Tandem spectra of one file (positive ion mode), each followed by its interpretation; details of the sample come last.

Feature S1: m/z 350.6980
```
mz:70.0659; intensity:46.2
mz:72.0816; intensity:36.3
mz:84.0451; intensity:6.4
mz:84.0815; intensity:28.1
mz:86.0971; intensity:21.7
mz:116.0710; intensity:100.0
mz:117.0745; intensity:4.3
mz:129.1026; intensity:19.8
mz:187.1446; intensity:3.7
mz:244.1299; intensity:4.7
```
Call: By mass alone: 116.0710 C5H10NO2+, 86.0971 C5H12N+, 84.0815 C5H10N+, 84.0451 C4H6NO+, 72.0816 C4H10N+, 70.0659 C4H8N+. Commonly read as 86.0971 (leucine or isoleucine immonium), 84.0815 (lysine or pipecolate immonium), 70.0659 (proline immonium), though other structures fit. RT 500 s.

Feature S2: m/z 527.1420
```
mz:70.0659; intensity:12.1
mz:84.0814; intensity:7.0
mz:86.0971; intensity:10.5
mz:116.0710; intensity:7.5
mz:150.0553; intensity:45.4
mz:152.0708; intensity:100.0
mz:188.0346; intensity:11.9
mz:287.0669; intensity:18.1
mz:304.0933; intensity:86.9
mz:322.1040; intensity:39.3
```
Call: By mass alone: 116.0710 C5H10NO2+, 86.0971 C5H12N+, 84.0814 C5H10N+, 70.0659 C4H8N+. RT 501 s.

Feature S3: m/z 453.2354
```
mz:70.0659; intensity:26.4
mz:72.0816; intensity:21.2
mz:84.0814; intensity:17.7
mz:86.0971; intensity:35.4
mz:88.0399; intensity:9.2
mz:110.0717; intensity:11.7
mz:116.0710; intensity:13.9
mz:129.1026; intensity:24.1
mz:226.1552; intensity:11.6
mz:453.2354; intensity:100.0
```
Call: Tentative formulas, best first: C21H33N4O7+ (100% of fragment height). By mass alone: 116.0710 C5H10NO2+, 110.0717 C5H8N3+, 88.0399 C3H6NO2+, 86.0971 C5H12N+, 84.0814 C5H10N+, 72.0816 C4H10N+, 70.0659 C4H8N+. Commonly read as 110.0717 (histidine immonium), 84.0814 (lysine or pipecolate immonium), 70.0659 (proline immonium), though other structures fit. RT 501 s.

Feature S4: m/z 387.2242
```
mz:60.0816; intensity:100.0; ann:C3H10N+
mz:84.0814; intensity:33.1; ann:C5H10N+
mz:86.0970; intensity:91.7; ann:C5H12N+
mz:97.0289; intensity:64.4; ann:C5H5O2+
mz:107.0496; intensity:49.1; ann:C7H7O+
mz:121.0651; intensity:44.4; ann:C8H9O+
mz:162.0551; intensity:45.0; ann:C9H8NO2+
mz:208.0607; intensity:46.8; ann:C10H10NO4+
mz:222.0763; intensity:74.4
mz:300.1234; intensity:29.5
```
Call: Best ion formula, uncertain: C17H31N4O6+. A better scan would help confirm this. (p = 0.62). RT 503 s.

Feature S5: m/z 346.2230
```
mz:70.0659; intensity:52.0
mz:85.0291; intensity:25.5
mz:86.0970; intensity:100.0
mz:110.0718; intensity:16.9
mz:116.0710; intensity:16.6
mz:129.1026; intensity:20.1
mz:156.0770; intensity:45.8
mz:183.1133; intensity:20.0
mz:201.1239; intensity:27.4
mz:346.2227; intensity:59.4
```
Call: By mass alone: 156.0770 C6H10N3O2+, 116.0710 C5H10NO2+, 110.0718 C5H8N3+, 86.0970 C5H12N+, 85.0291 C4H5O2+, 70.0659 C4H8N+. Commonly read as 110.0718 (histidine immonium), 86.0970 (leucine or isoleucine immonium), 70.0659 (proline immonium), though other structures fit. RT 504 s.

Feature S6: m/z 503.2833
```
mz:70.0660; intensity:23.8; ann:C4H8N+
mz:72.0816; intensity:21.9; ann:C4H10N+
mz:86.0971; intensity:100.0; ann:C5H12N+
mz:87.0560; intensity:41.8; ann:C3H7N2O+
mz:110.0718; intensity:16.8; ann:C5H8N3+
mz:129.1026; intensity:26.0; ann:C6H13N2O+
mz:156.0771; intensity:24.5; ann:C6H10N3O2+
mz:171.1132; intensity:21.4; ann:C8H15N2O2+
mz:201.1240; intensity:18.7; ann:C9H17N2O3+
mz:219.1344; intensity:17.8; ann:C9H19N2O4+
```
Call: Best ion formula, uncertain: C21H39N6O8+. This ion alone may not settle the call. (p = 0.53). RT 506 s.

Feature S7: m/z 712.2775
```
mz:98.0606; intensity:2.3
mz:126.0552; intensity:12.3; ann:C6H8NO2+
mz:138.0550; intensity:100.0; ann:C7H8NO2+
mz:144.0656; intensity:2.4
mz:168.0656; intensity:47.5; ann:C8H10NO3+
mz:186.0763; intensity:7.6; ann:C8H12NO4+
mz:204.0869; intensity:12.0; ann:C8H14NO5+
mz:276.1081; intensity:2.3
mz:419.1664; intensity:4.8; ann:C17H27N2O10+
```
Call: C28H46N3O18+; most likely C28H45N3O18 as [M+H]+. No structure assigned. (p = 0.74). RT 507 s.

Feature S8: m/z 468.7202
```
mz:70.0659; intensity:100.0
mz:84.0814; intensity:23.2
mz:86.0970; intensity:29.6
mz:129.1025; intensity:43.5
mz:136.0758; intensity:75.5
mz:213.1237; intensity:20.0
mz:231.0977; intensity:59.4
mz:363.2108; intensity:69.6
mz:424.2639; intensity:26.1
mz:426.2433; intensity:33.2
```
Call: By mass alone: 86.0970 C5H12N+, 84.0814 C5H10N+, 70.0659 C4H8N+. Commonly read as 86.0970 (leucine or isoleucine immonium), 84.0814 (lysine or pipecolate immonium), 70.0659 (proline immonium), though other structures fit. RT 509 s.

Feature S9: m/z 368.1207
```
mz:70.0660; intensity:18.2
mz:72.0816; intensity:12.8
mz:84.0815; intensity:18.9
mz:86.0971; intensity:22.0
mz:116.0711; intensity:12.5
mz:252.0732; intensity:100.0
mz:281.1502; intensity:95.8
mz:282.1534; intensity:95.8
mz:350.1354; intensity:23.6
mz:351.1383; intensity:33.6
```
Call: C14H18N5O7+; most likely C14H17N5O7 as [M+H]+. No structure assigned. Some main peaks are unassigned, so the spectrum may be mixed. RT 510 s.

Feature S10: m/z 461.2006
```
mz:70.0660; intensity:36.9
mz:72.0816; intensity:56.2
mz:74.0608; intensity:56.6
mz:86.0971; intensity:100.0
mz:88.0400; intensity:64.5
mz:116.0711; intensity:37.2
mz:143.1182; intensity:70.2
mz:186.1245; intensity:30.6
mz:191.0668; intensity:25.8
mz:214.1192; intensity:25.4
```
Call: By mass alone: 116.0711 C5H10NO2+, 88.0400 C3H6NO2+, 86.0971 C5H12N+, 74.0608 C3H8NO+, 72.0816 C4H10N+, 70.0660 C4H8N+. Commonly read as 86.0971 (leucine or isoleucine immonium), 70.0660 (proline immonium), though other structures fit. RT 511 s.

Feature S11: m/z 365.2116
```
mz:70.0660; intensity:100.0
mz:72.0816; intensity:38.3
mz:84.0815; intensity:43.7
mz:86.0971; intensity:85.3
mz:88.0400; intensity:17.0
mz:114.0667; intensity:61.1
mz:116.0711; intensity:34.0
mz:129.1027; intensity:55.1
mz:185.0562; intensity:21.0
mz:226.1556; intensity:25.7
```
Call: By mass alone: 116.0711 C5H10NO2+, 114.0667 C4H8N3O+, 88.0400 C3H6NO2+, 86.0971 C5H12N+, 84.0815 C5H10N+, 72.0816 C4H10N+, 70.0660 C4H8N+. Commonly read as 86.0971 (leucine or isoleucine immonium), 84.0815 (lysine or pipecolate immonium), 70.0660 (proline immonium), though other structures fit. RT 512 s.

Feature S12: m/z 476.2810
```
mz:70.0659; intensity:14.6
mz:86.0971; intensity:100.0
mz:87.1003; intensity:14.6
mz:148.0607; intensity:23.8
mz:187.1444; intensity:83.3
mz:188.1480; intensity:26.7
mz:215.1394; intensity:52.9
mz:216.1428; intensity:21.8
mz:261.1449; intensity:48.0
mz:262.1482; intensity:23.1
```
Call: By mass alone: 86.0971 C5H12N+, 70.0659 C4H8N+. Commonly read as 86.0971 (leucine or isoleucine immonium), though other structures fit. RT 513 s.

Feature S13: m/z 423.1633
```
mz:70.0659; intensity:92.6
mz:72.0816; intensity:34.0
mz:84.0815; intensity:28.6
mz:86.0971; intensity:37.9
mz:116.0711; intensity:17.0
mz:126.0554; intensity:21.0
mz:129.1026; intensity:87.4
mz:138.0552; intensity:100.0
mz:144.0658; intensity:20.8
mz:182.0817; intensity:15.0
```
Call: By mass alone: 144.0658 C6H10NO3+, 116.0711 C5H10NO2+, 86.0971 C5H12N+, 84.0815 C5H10N+, 72.0816 C4H10N+, 70.0659 C4H8N+. Commonly read as 86.0971 (leucine or isoleucine immonium), 84.0815 (lysine or pipecolate immonium), 70.0659 (proline immonium), though other structures fit. RT 513 s.

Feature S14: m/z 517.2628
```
mz:70.0660; intensity:8.1; ann:C4H8N+
mz:72.0816; intensity:48.8; ann:C4H10N+
mz:86.0971; intensity:10.5; ann:C5H12N+
mz:143.1183; intensity:8.0; ann:C7H15N2O+
mz:157.0975; intensity:12.7; ann:C7H13N2O2+
mz:173.0561; intensity:67.1; ann:C6H9N2O4+
mz:175.1080; intensity:13.1; ann:C7H15N2O3+
mz:199.0720; intensity:19.5; ann:C8H11N2O4+
mz:216.0984; intensity:16.2; ann:C8H14N3O4+
mz:244.0930; intensity:100.0; ann:C9H14N3O5+
```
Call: C21H37N6O9+; most likely C21H36N6O9 as [M+H]+. No structure assigned. (p = 0.82). RT 515 s.

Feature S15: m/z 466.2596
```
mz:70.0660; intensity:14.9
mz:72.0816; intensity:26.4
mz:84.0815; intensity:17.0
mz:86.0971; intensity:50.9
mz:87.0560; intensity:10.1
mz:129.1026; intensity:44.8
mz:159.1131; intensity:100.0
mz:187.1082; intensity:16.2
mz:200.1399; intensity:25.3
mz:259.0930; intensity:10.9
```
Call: By mass alone: 87.0560 C3H7N2O+, 86.0971 C5H12N+, 84.0815 C5H10N+, 72.0816 C4H10N+, 70.0660 C4H8N+. Commonly read as 86.0971 (leucine or isoleucine immonium), 84.0815 (lysine or pipecolate immonium), though other structures fit. RT 516 s.

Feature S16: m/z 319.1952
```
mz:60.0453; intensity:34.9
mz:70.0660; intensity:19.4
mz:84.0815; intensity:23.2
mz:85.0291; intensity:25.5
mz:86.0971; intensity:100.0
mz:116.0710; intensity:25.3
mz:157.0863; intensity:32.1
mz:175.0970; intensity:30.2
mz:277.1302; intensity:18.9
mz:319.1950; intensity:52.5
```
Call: By mass alone: 116.0710 C5H10NO2+, 86.0971 C5H12N+, 85.0291 C4H5O2+, 84.0815 C5H10N+, 70.0660 C4H8N+, 60.0453 C2H6NO+. Commonly read as 86.0971 (leucine or isoleucine immonium), 84.0815 (lysine or pipecolate immonium), 70.0660 (proline immonium), though other structures fit. RT 519 s.

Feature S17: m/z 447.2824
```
mz:70.0660; intensity:67.8; ann:C4H8N+
mz:72.0816; intensity:20.2; ann:C4H10N+
mz:84.0815; intensity:20.5; ann:C5H10N+
mz:86.0971; intensity:100.0; ann:C5H12N+
mz:116.0711; intensity:17.2; ann:C5H10NO2+
mz:129.1027; intensity:15.8; ann:C6H13N2O+
mz:187.1446; intensity:74.9; ann:C9H19N2O2+
mz:213.1238; intensity:13.4; ann:C10H17N2O3+
mz:215.1396; intensity:50.1; ann:C10H19N2O3+
mz:233.1503; intensity:17.9; ann:C10H21N2O4+
```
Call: C20H39N4O7+; most likely C20H38N4O7 as [M+H]+. No structure assigned. (p = 0.83). RT 520 s.

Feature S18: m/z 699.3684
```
mz:70.0660; intensity:50.2; ann:C4H8N+
mz:86.0972; intensity:23.8; ann:C5H12N+
mz:157.1339; intensity:31.5; ann:C8H17N2O+
mz:185.1290; intensity:25.7; ann:C9H17N2O2+
mz:212.1036; intensity:12.9; ann:C9H14N3O3+
mz:215.1395; intensity:100.0; ann:C10H19N2O3+
mz:237.1239; intensity:22.4; ann:C12H17N2O3+
mz:283.1047; intensity:18.1
mz:283.1768; intensity:13.8
mz:311.1723; intensity:26.0
```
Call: C30H51N8O11+; most likely C30H50N8O11 as [M+H]+. No structure assigned. A better scan would help confirm this. (p = 0.85). RT 521 s.

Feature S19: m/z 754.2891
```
mz:70.0660; intensity:3.4
mz:84.0451; intensity:9.3; ann:C4H6NO+
mz:98.0606; intensity:3.5
mz:126.0553; intensity:62.2; ann:C6H8NO2+
mz:138.0552; intensity:100.0; ann:C7H8NO2+
mz:144.0658; intensity:16.1; ann:C6H10NO3+
mz:168.0658; intensity:52.5; ann:C8H10NO3+
mz:186.0765; intensity:55.4; ann:C8H12NO4+
mz:204.0871; intensity:3.8
mz:276.1084; intensity:46.3; ann:C11H18NO7+
```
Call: Tentatively CC(=O)NC1C(OC2C(CO)OC(O)C(NC(C)=O)C2OC(C)C(=O)O)OC(CO)C(OC2OC(CO)C(O)C(OC(C)C(=O)O)C2NC(C)=O)C1O or a related isomer (C30H49N3O20, [M+H-H2O]+). Likely class: Organooxygen compounds. (p = 0.52). RT 522 s.
Chance of each structure for C30H49N3O20 [M+H-H2O]+: CC(=O)NC1C(OC2C(CO)OC(O)C(NC(C)=O)C2OC(C)C(=O)O)OC(CO)C(OC2OC(CO)C(O)C(OC(C)C(=O)O)C2NC(C)=O)C1O, p=0.23 | other, p=0.77

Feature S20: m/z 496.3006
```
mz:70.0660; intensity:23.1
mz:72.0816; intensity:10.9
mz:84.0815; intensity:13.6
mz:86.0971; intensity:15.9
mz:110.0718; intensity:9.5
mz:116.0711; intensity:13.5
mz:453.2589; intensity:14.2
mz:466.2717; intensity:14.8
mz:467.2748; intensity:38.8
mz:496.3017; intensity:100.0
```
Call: By mass alone: 116.0711 C5H10NO2+, 110.0718 C5H8N3+, 86.0971 C5H12N+, 84.0815 C5H10N+, 72.0816 C4H10N+, 70.0660 C4H8N+. Commonly read as 110.0718 (histidine immonium), 86.0971 (leucine or isoleucine immonium), 84.0815 (lysine or pipecolate immonium), though other structures fit. RT 525 s.

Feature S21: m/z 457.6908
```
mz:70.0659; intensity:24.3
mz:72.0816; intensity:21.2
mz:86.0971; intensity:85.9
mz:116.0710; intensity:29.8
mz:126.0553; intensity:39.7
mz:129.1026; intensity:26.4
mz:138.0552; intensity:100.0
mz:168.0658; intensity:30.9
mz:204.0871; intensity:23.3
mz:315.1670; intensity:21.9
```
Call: By mass alone: 116.0710 C5H10NO2+, 86.0971 C5H12N+, 72.0816 C4H10N+, 70.0659 C4H8N+. Commonly read as 86.0971 (leucine or isoleucine immonium), 70.0659 (proline immonium), though other structures fit. RT 527 s.

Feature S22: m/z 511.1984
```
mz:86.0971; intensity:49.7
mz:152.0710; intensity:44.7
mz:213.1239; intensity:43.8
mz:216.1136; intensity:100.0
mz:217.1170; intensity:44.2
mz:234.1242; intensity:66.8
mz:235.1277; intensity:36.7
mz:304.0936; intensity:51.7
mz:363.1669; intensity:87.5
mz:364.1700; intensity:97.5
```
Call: By mass alone: 86.0971 C5H12N+. Commonly read as 86.0971 (leucine or isoleucine immonium), though other structures fit. RT 528 s.

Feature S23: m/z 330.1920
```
mz:70.0660; intensity:20.8; ann:C4H8N+
mz:72.0816; intensity:57.3; ann:C4H10N+
mz:84.0815; intensity:31.2; ann:C5H10N+
mz:85.0291; intensity:39.5; ann:C4H5O2+
mz:86.0971; intensity:100.0; ann:C5H12N+
mz:123.0809; intensity:38.0; ann:C8H11O+
mz:129.1027; intensity:26.1
mz:151.0757; intensity:77.9; ann:C9H11O2+
mz:185.1654; intensity:76.0
mz:330.1941; intensity:76.5; ann:C16H28NO6+ precursor
```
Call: C16H28NO6+; most likely C16H27NO6 as [M+H]+. No structure assigned. (p = 0.88). RT 529 s.

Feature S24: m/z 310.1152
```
mz:70.0660; intensity:13.6; ann:C4H8N+
mz:72.0816; intensity:13.7; ann:C4H10N+
mz:84.0815; intensity:25.5; ann:C5H10N+
mz:86.0971; intensity:21.0; ann:C5H12N+
mz:113.0590; intensity:9.2
mz:120.0813; intensity:11.6; ann:C8H10N+
mz:129.1027; intensity:11.0; ann:C6H13N2O+
mz:178.0728; intensity:100.0; ann:C7H8N5O+
mz:221.0450; intensity:24.9
mz:222.0485; intensity:15.8
```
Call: C12H16N5O5+; most likely C12H15N5O5 as [M+H]+. No structure assigned. (p = 0.86). RT 529 s.

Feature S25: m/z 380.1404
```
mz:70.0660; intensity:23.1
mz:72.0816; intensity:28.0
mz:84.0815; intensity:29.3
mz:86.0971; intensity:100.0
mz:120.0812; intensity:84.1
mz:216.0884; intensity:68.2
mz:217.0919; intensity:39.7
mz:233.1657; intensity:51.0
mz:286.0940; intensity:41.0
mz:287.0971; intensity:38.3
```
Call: Best ion formula, uncertain: C15H19N6O6+. What was isolated is the M+1 isotope of that ion. (p = 0.53). RT 533 s.

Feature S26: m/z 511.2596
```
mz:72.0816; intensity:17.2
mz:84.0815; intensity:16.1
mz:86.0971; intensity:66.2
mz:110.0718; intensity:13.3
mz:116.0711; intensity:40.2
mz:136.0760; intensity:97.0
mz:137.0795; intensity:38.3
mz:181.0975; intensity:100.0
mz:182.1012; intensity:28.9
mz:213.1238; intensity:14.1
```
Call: By mass alone: 116.0711 C5H10NO2+, 110.0718 C5H8N3+, 86.0971 C5H12N+, 84.0815 C5H10N+, 72.0816 C4H10N+. Commonly read as 86.0971 (leucine or isoleucine immonium), 84.0815 (lysine or pipecolate immonium), though other structures fit. RT 534 s.

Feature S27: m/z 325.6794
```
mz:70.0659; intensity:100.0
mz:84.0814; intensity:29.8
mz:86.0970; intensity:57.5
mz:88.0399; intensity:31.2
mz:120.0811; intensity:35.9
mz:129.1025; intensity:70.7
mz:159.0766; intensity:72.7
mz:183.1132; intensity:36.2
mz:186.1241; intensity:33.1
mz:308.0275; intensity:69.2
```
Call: By mass alone: 120.0811 C8H10N+, 88.0399 C3H6NO2+, 86.0970 C5H12N+, 84.0814 C5H10N+, 70.0659 C4H8N+. Commonly read as 120.0811 (phenylalanine immonium), 86.0970 (leucine or isoleucine immonium), 84.0814 (lysine or pipecolate immonium), though other structures fit. RT 536 s.

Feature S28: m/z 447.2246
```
mz:70.0659; intensity:21.9; ann:C4H8N+
mz:72.0816; intensity:13.4; ann:C4H10N+
mz:84.0815; intensity:13.9; ann:C5H10N+
mz:86.0971; intensity:100.0; ann:C5H12N+
mz:132.0811; intensity:13.1; ann:C9H10N+
mz:141.1024; intensity:95.5; ann:C7H13N2O+
mz:159.0919; intensity:35.4; ann:C10H11N2+
mz:187.0871; intensity:16.4; ann:C11H11N2O+
mz:272.1763; intensity:23.7; ann:C16H22N3O+
mz:317.1139; intensity:38.5; ann:C16H17N2O5+
```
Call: Tentatively CCC(C)C(N)C(=O)NC(Cc1c[nH]c2ccccc12)C(=O)NC(CCC(=O)O)C(=O)O or a related isomer (C22H30N4O6, [M+H]+). (p = 0.53). RT 536 s.
Chance of each structure for C22H30N4O6 [M+H]+: CCC(C)C(N)C(=O)NC(Cc1c[nH]c2ccccc12)C(=O)NC(CCC(=O)O)C(=O)O, p=0.29 | CC(C)CC(N)C(=O)NC(Cc1c[nH]c2ccccc12)C(=O)NC(CCC(=O)O)C(=O)O, p=0.05 | other, p=0.66

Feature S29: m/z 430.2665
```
mz:70.0659; intensity:7.1; ann:C4H8N+
mz:72.0815; intensity:5.2; ann:C4H10N+
mz:84.0815; intensity:4.6; ann:C5H10N+
mz:86.0970; intensity:100.0; ann:C5H12N+
mz:116.0710; intensity:5.1; ann:C5H10NO2+
mz:129.1026; intensity:3.0
mz:143.1181; intensity:18.2; ann:C7H15N2O+
mz:147.0766; intensity:3.6
mz:171.1130; intensity:18.5; ann:C8H15N2O2+
mz:260.1609; intensity:3.2
```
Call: Best ion formula, uncertain: C19H36N5O6+. (p = 0.56). RT 537 s.

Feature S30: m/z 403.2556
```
mz:70.0660; intensity:20.2; ann:C4H8N+
mz:86.0971; intensity:100.0; ann:C5H12N+
mz:116.0710; intensity:21.3; ann:C5H10NO2+
mz:129.0662; intensity:27.2; ann:C5H9N2O2+
mz:132.0811; intensity:16.9; ann:C9H10N+
mz:156.0771; intensity:19.0; ann:C6H10N3O2+
mz:187.0873; intensity:19.5; ann:C11H11N2O+
mz:187.1445; intensity:63.0; ann:C9H19N2O2+
mz:215.1394; intensity:17.5; ann:C10H19N2O3+
mz:260.1399; intensity:26.8
```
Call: C18H35N4O6+; most likely C18H34N4O6 as [M+H]+. No structure assigned. A better scan would help confirm this. (p = 0.89). RT 538 s.

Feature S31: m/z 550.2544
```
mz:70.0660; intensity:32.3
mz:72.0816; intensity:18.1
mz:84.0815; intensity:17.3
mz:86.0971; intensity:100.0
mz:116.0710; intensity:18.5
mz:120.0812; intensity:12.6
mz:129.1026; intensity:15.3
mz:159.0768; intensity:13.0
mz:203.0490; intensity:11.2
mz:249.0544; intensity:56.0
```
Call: By mass alone: 159.0768 C6H11N2O3+, 120.0812 C8H10N+, 116.0710 C5H10NO2+, 86.0971 C5H12N+, 84.0815 C5H10N+, 72.0816 C4H10N+, 70.0660 C4H8N+. Commonly read as 86.0971 (leucine or isoleucine immonium), 84.0815 (lysine or pipecolate immonium), 70.0660 (proline immonium), though other structures fit. RT 540 s.

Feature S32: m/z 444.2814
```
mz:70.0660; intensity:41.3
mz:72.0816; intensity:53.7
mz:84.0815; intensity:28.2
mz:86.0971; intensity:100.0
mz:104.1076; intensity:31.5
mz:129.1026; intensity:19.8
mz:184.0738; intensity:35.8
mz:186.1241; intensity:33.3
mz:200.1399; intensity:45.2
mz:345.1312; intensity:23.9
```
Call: By mass alone: 104.1076 C5H14NO+, 86.0971 C5H12N+, 84.0815 C5H10N+, 72.0816 C4H10N+, 70.0660 C4H8N+. Commonly read as 104.1076 (choline), 84.0815 (lysine or pipecolate immonium), 70.0660 (proline immonium), though other structures fit. RT 542 s.

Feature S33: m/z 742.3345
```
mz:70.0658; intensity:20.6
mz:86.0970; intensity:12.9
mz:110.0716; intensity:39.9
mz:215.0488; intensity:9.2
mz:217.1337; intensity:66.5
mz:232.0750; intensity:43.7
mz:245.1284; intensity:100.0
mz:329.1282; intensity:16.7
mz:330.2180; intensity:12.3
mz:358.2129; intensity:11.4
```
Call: By mass alone: 110.0716 C5H8N3+, 86.0970 C5H12N+, 70.0658 C4H8N+. Commonly read as 110.0716 (histidine immonium), 70.0658 (proline immonium), though other structures fit. RT 543 s.

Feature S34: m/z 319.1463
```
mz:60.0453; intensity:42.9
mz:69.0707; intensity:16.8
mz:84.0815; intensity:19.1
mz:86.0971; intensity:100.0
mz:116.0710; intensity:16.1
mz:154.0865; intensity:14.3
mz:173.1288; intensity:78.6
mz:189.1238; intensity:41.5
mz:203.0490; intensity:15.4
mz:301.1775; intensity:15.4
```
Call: By mass alone: 116.0710 C5H10NO2+, 86.0971 C5H12N+, 84.0815 C5H10N+, 69.0707 C5H9+, 60.0453 C2H6NO+. Commonly read as 86.0971 (leucine or isoleucine immonium), 84.0815 (lysine or pipecolate immonium), though other structures fit. RT 544 s.

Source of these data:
Organism or sample type: Mus musculus
Mass spectrometer: Q-Exactive
Preparation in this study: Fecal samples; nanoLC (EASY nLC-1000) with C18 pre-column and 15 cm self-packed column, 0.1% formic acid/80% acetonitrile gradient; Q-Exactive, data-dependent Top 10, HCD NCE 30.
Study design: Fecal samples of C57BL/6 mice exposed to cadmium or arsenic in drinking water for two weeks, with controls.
This injection: strain: C57BL/6; material: feces; method: nanoLC Q-Exactive positive DDA; time: 2 weeks exposure; medium: drinking water
Dataset: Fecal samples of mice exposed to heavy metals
